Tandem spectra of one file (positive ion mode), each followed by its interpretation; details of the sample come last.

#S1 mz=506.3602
104.108   52 [C5H14NO+]
125.000   44 [C2H6O4P+]
155.010   15 [C3H8O5P+]
166.063   16 [C5H13NO3P+]
181.027   39
184.074   100
185.077   12
240.099   37 [C8H19NO5P+]
337.272   68 [C21H37O3+]
506.357   37 [C26H53NO6P+ precursor]
Result: A weak lead: LPC O-18:2, C26H52NO6P, [M+H]+. (p = 0.68). It comes off at 552 s.

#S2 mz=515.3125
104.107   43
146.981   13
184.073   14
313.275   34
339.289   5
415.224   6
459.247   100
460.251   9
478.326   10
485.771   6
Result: Precursor loses C4H8 to 459.247. Small ions: 104.107 C5H14NO+. Possible markers: 104.107 (choline). No formula scored well. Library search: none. It comes off at 526 s.

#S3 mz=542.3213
104.107   42 [C5H14NO+]
105.110   5
146.981   29 [C2H5NaO4P+]
184.072   29
337.273   17
439.223   5 [C21H37NaO6P+]
483.248   100 [C23H41NaO7P+ loss of C3H9N]
484.250   29
485.253   7
542.319   18 [C26H50NNaO7P+ precursor]
Result: Likely formula C26H50NO7P ([M+Na]+, ion C26H50NNaO7P+). Class: Glycerophospholipids. (p = 0.97). It comes off at 509 s.

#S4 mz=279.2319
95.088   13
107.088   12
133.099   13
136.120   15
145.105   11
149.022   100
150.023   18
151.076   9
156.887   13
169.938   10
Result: Ion formula probably C18H31O2+. Some main peaks are unassigned, so the spectrum may be mixed. It comes off at 633 s.

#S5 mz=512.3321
104.106   45 [C5H14NO+]
125.000   7 [C2H6O4P+]
152.059   4
166.061   6
184.073   100 [C5H15NO4P+]
184.110   6
185.077   7
494.329   5
495.322   6
512.333   27 [C24H51NO8P+ precursor]
Result: Likely formula C24H50NO8P ([M+H]+, ion C24H51NO8P+). Class: Glycerophospholipids. (p = 0.71). It comes off at 485 s.

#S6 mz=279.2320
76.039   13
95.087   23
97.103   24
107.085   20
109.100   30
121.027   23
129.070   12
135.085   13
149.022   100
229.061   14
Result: Ion formula probably C18H31O2+. Some main peaks are unassigned, so the spectrum may be mixed. It comes off at 626 s.

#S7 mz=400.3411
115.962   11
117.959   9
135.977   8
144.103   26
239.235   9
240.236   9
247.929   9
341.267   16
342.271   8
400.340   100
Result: Composition C23H46NO4+; not identified further. It comes off at 547 s.

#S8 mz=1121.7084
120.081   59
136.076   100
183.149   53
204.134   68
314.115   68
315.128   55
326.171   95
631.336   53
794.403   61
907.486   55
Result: Small ions: 136.076 C8H10NO+. Possible markers: 136.076 (tyrosine immonium). No formula scored well. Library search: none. It comes off at 441 s.

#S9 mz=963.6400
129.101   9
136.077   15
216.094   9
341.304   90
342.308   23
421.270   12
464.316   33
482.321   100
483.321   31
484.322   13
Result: Composition C46H97N2O14P2+; not identified further. A better scan would help confirm this. (p = 0.92). It comes off at 564 s.

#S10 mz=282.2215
106.061   9
107.092   13
134.096   100 [C9H12N+]
135.100   19
149.021   11
150.027   12
210.125   16
211.133   18
228.892   12
282.221   73 [C20H28N+ precursor]
Result: Likely formula C20H27N ([M+H]+, ion C20H28N+). (p = 0.88). It comes off at 685 s.
Structure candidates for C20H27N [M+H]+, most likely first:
N-phenyl-4-(2,4,4-trimethylpentan-2-yl)aniline, CC(C)(C)CC(C)(C)c1ccc(Nc2ccccc2)cc1: 0.34
DBDPA, CC(C)(C)c1ccc(Nc2ccc(C(C)(C)C)cc2)cc1: 0.21
other: 0.45

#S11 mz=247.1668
107.060   11 [C6H7N2+]
124.087   100 [C6H10N3+]
125.089   8
148.086   35 [C8H10N3+ loss of C4H9N3]
149.090   4
165.113   11 [C8H13N4+ loss of C4H6N2]
189.113   4
206.140   2
Result: Ion formula probably C12H19N6+. (p = 0.74). It comes off at 975 s.

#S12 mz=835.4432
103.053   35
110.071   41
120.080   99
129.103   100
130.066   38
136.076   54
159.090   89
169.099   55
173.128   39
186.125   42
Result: Small ions: 136.076 C8H10NO+, 130.066 C9H8N+. Possible markers: 136.076 (tyrosine immonium), 130.066 (indole methylene). No formula scored well. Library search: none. It comes off at 358 s.

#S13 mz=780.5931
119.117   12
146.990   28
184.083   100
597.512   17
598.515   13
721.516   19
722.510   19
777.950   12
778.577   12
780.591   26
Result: Precursor loses C3H9N to 721.516. Small ions: 119.117 C5H15N2O+. No formula scored well. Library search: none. It comes off at 819 s.

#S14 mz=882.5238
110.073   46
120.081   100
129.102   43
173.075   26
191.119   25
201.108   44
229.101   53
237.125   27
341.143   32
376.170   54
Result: No formula scored well. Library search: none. It comes off at 377 s.

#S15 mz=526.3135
98.983   11 [H4O4P+]
104.107   11 [C5H14NO+]
155.010   20 [C3H8O5P+]
173.020   10 [C3H10O6P+]
184.072   29 [C5H15NO4P+]
267.266   7 [C18H35O+]
339.288   9 [C21H39O3+]
341.303   100 [C21H41O3+]
342.307   17
354.301   14 [C21H40NO3+]
Result: Probably LPS 18:0, C24H48NO9P, as [M+H]+. (p = 0.90). It comes off at 587 s.

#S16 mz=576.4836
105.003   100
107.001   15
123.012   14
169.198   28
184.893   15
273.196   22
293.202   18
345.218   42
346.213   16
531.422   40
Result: Precursor loses C2H7N to 531.422. No formula scored well. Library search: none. It comes off at 803 s.

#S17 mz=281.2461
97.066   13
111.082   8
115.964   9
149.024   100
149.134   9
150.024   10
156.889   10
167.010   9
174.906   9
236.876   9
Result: Ion formula probably C18H33O2+. A better scan would help confirm this. Some main peaks are unassigned, so the spectrum may be mixed. It comes off at 592 s.

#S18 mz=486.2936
120.964   11
146.000   12 [C4H5NO3P+]
176.993   61 [C3H7NaO5P+]
313.269   10
363.287   10 [C21H40NaO3+]
425.237   12
441.211   11
443.252   100 [C21H41NaO6P+ loss of C2H5N]
444.261   32
445.258   14
Result: A weak lead: LPE O-18:2, C23H46NO6P, [M+Na]+. (p = 0.59). It comes off at 546 s.

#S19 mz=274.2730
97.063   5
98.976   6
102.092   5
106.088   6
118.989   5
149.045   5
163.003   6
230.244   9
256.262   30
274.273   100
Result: Ion formula probably C16H36NO2+. It comes off at 418 s.

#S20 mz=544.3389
104.107   16 [C5H14NO+]
124.999   6 [C2H6O4P+]
166.062   3
184.073   100 [C5H15NO4P+]
185.075   5
258.109   3
483.246   9
484.250   3
526.326   5 [C28H49NO6P+ loss of H2O]
544.338   13 [C28H51NO7P+ precursor]
Result: Probably LPC 20:4, C28H50NO7P, as [M+H]+. (p = 0.89). It comes off at 513 s.

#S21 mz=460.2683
80.959   6
107.085   21 [C8H11+]
111.045   12 [C6H7O2+]
119.085   100 [C9H11+]
120.088   10
135.079   65 [C9H11O+]
173.106   7
281.050   9
281.137   6 [C15H21O5+]
321.913   6
Result: Ion formula probably C26H38NO6+. (p = 0.80). It comes off at 471 s.

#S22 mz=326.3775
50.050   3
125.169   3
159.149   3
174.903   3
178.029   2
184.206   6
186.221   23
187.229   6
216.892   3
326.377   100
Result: [M]+ of C22H48N; a weak lead is Didecyl-dimethylammonium, CCCCCCCCCC[N+](C)(C)CCCCCCCCCC or something close to it. It comes off at 605 s.

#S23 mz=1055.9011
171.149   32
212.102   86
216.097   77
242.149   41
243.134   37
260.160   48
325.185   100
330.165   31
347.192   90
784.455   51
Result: No formula scored well. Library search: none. It comes off at 352 s.

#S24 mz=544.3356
104.107   25 [C5H14NO+]
146.983   14 [C4H4O4P+]
184.073   23
207.991   11
339.291   20
363.286   11
473.193   18
485.260   100 [C23H43NaO7P+ loss of C3H9N]
486.264   33
544.338   14 [C26H52NNaO7P+ precursor]
Result: Ion formula probably C26H52NNaO7P+. (p = 0.58). It comes off at 543 s.

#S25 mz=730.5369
121.875   8
124.995   8
135.116   13 [C10H15+]
158.966   8
184.073   100 [C5H15NO4P+]
185.074   10
328.937   8
339.288   21 [C21H39O3+]
341.317   7 [C25H41+]
588.545   7
Result: Probably PC 32:2, C40H76NO8P, as [M+H]+. (p = 0.76). It comes off at 776 s.

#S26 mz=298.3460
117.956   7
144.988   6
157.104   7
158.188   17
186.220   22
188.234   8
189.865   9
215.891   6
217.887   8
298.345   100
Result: Composition C20H44N+; not identified further. It comes off at 559 s.

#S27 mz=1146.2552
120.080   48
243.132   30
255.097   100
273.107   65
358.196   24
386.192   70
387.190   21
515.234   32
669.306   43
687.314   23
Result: No formula scored well. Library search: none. It comes off at 471 s.

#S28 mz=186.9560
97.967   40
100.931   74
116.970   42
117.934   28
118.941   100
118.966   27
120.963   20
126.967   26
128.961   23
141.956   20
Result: Likely inorganic or metal-containing ion. A better scan would help confirm this. (p = 0.78). It comes off at 1001 s.

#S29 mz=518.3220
104.107   19 [C5H14NO+]
107.086   3
124.998   6
184.073   100 [C5H15NO4P+]
185.076   17
258.107   9
335.254   5
500.321   3
501.312   3
518.321   23 [C26H49NO7P+ precursor]
Result: A weak lead: LPC 18:3, C26H48NO7P, [M+H]+. A better scan would help confirm this. (p = 0.51). It comes off at 487 s.

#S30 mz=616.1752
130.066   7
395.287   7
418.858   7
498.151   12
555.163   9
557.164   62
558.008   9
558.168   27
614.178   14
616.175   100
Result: Small ions: 130.066 C9H8N+. No formula scored well. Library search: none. It comes off at 472 s.

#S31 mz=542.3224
104.105   23
112.052   7
124.998   12
136.062   9
184.072   100 [C5H15NO4P+]
185.079   11 [C9H13O4+]
393.765   6
524.312   9 [C28H47NO6P+ loss of H2O]
525.312   6
542.326   25 [C28H49NO7P+ precursor]
Result: Likely formula C28H48NO7P ([M+H]+, ion C28H49NO7P+). Class: Glycerophospholipids. (p = 0.87). It comes off at 491 s.

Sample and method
Species: Homo sapiens
MS platform: maXis
Study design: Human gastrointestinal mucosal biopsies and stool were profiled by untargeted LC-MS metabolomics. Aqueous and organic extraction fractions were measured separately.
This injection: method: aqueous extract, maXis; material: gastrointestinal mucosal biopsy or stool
Data set: Human dataset
Tags: Human, Gastrointestinal tract
